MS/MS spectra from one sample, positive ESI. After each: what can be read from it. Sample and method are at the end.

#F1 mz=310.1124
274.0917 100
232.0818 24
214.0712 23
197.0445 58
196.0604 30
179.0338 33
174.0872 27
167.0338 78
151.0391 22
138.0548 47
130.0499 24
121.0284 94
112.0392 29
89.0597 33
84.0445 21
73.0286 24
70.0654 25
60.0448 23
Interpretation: [M+H]+ of C11H19NO9; best candidate, uncertain: N-acetylneuraminate, CC(=O)NC1C(O)CC(O)(C(=O)O)OC1C(O)C(O)CO. Likely class: Organooxygen compounds. Eluted at 18 s.
Structure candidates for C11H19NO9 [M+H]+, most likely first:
  N-acetylneuraminate, CC(=O)NC1C(O)CC(O)(C(=O)O)OC1C(O)C(O)CO (0.66)
  Aceneuramic acid, CC(=O)NC(C(O)CC(=O)C(=O)O)C(O)C(O)C(O)CO (0.06)
  not listed (0.28)
Assigned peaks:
  274.0917: C11H16NO7+ loss of 2 H2O
  232.0818: C9H14NO6+ loss of C2H6O3
  214.0712: C9H12NO5+ loss of C2H8O4
  197.0445: C9H9O5+ loss of C2H11NO4
  196.0604: C9H10NO4+ loss of C2H10O5
  179.0338: C9H7O4+ loss of C2H13NO5
  167.0338: C8H7O4+ loss of C3H13NO5
  151.0391: C8H7O3+ loss of C3H13NO6
  138.0548: C7H8NO2+ loss of C4H12O7
  130.0499: C5H8NO3+ loss of C6H12O6
  121.0284: C7H5O2+ loss of C4H15NO7
  112.0392: C5H6NO2+ loss of C6H14O7
  89.0597: C4H9O2+
  84.0445: C4H6NO+
  73.0286: C3H5O2+
  70.0654: C4H8N+
  60.0448: C2H6NO+

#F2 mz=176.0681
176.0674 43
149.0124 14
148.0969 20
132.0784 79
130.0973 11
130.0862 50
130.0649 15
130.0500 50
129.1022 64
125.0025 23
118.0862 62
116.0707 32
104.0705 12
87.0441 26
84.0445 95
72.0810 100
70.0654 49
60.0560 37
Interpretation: Ion formula probably C8H11NNaO2+. Eluted at 23 s.
Assigned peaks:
  176.0674: C8H11NNaO2+ precursor
  132.0784: C7H11NNa+ loss of CO2
  116.0707: C5H10NO2+ loss of C3HNa
  104.0705: C4H10NO2+ loss of C4HNa
  87.0441: C4H7O2+ loss of C4H4NNa
  84.0445: C4H6NO+ loss of C4H5NaO
  72.0810: C4H10N+ loss of C4HNaO2
  70.0654: C4H8N+ loss of C4H3NaO2

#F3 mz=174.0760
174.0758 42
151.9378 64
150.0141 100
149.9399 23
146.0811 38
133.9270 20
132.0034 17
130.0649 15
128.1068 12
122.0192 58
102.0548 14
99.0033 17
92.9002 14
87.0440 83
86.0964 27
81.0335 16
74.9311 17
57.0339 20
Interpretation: Ion formula probably C7H12NO4+. This spectrum alone may not be enough to confirm it. Some main peaks are unassigned, so the spectrum may be mixed. Eluted at 95 s.

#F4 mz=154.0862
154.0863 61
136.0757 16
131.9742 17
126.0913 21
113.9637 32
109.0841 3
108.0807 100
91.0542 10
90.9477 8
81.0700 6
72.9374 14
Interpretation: The ion is C8H12NO2+. A better scan would help confirm this. Eluted at 98 s.
Assigned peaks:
  154.0863: C8H12NO2+ precursor
  136.0757: C8H10NO+ loss of H2O
  126.0913: C7H12NO+ loss of CO
  108.0807: C7H10N+ loss of CH2O2
  91.0542: C7H7+ loss of CH5NO2
  81.0700: C6H9+ loss of C2H3NO2

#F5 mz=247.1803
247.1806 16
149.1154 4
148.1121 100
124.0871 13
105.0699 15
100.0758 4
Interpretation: Ion formula probably C15H23N2O+. Eluted at 110 s.
Structure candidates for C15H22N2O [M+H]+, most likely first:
  2-(2-phenylethylamino)-1-pyrrolidin-1-ylpropan-1-one, CC(NCCc1ccccc1)C(=O)N1CCCC1 (0.36)
  not listed (0.64)
Assigned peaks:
  247.1806: C15H23N2O+ precursor
  148.1121: C10H14N+ loss of C5H9NO
  105.0699: C8H9+ loss of C7H14N2O

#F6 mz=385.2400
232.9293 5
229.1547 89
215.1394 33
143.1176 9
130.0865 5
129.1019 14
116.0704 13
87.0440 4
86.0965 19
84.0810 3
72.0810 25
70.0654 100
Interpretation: Fragments with one fitting formula: 116.0704 C5H10NO2+, 86.0965 C5H12N+, 72.0810 C4H10N+, 70.0654 C4H8N+. Eluted at 112 s.

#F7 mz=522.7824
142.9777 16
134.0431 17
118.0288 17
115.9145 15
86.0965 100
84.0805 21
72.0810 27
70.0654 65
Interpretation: Fragments with one fitting formula: 86.0965 C5H12N+, 84.0805 C5H10N+, 72.0810 C4H10N+, 70.0654 C4H8N+. Eluted at 122 s.

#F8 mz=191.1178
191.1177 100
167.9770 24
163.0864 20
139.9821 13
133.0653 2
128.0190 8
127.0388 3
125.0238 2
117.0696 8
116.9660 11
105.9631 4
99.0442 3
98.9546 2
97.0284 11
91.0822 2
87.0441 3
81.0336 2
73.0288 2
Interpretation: Neutral losses: C2H4 to 163.0864. Fragments with one fitting formula: 117.0696 C9H9+, 81.0336 C5H5O+. Eluted at 165 s.

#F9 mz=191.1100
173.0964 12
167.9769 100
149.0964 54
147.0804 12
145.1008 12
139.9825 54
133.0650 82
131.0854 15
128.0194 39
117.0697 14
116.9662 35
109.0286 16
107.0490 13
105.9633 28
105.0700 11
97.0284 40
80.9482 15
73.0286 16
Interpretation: Fragments with one fitting formula: 73.0286 C3H5O2+. Eluted at 169 s.

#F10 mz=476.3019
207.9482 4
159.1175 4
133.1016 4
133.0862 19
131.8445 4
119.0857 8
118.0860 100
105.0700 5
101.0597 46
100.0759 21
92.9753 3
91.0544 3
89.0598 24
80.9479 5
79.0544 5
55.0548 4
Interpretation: Fragments with one fitting formula: 133.0862 C6H13O3+, 119.0857 C9H11+, 118.0860 C5H12NO2+, 101.0597 C5H9O2+, 100.0759 C5H10NO+, 89.0598 C4H9O2+, 79.0544 C6H7+. Tentative formulas, best first: C27H42NO6+ (score 0.27, explains 85%). Eluted at 184 s.

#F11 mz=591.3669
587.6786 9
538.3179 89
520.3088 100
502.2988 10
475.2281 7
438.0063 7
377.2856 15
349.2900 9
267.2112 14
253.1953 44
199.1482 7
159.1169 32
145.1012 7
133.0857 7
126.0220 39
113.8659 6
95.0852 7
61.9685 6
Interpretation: [M+NH4]+ of C29H51NO8S; probably CC(CCC(O)C(C)C(=O)NCCS(=O)(=O)O)C1CCC2C3C(O)CC4CC(O)CCC4(C)C3CC(O)C12C or a near isomer. Likely class: Steroids and steroid derivatives. Eluted at 185 s.
Structure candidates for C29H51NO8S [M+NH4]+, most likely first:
  CC(CCCC(C)(O)C(=O)NCCS(=O)(=O)O)C1CCC2C3C(O)CC4CC(O)CCC4(C)C3CC(O)C12C (in silico) (0.09)
  CC(CCC(O)C(C)C(=O)NCCS(=O)(=O)O)C1CCC2C3C(O)CC4CC(O)CCC4(C)C3CC(O)C12C (0.04)
  not listed (0.87)
Assigned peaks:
  538.3179: C29H48NO6S+ loss of 2 H2O + NH3
  520.3088: C29H46NO5S+ loss of H9NO3
  502.2988: C29H44NO4S+ loss of H11NO4
  349.2900: C26H37+
  267.2112: C20H27+
  253.1953: C19H25+
  199.1482: C15H19+
  159.1169: C12H15+
  145.1012: C11H13+
  126.0220: C2H8NO3S+
  95.0852: C7H11+

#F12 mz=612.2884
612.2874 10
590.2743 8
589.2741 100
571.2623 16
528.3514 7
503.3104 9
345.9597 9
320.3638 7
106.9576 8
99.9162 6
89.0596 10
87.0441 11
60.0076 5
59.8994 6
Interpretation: Fragments with one fitting formula: 89.0596 C4H9O2+, 87.0441 C4H7O2+. Eluted at 192 s.

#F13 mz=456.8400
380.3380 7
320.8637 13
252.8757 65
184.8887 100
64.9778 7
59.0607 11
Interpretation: Likely inorganic or metal-containing ion. Eluted at 480 s.

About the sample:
Source given for the study: environmental samples
Instrument: Q Exactive
Study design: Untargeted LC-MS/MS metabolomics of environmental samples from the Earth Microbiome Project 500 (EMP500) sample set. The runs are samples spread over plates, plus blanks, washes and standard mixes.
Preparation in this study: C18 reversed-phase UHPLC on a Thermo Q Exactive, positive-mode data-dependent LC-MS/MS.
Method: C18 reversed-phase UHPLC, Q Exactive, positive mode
Data set: EMP 500 Metabolomics
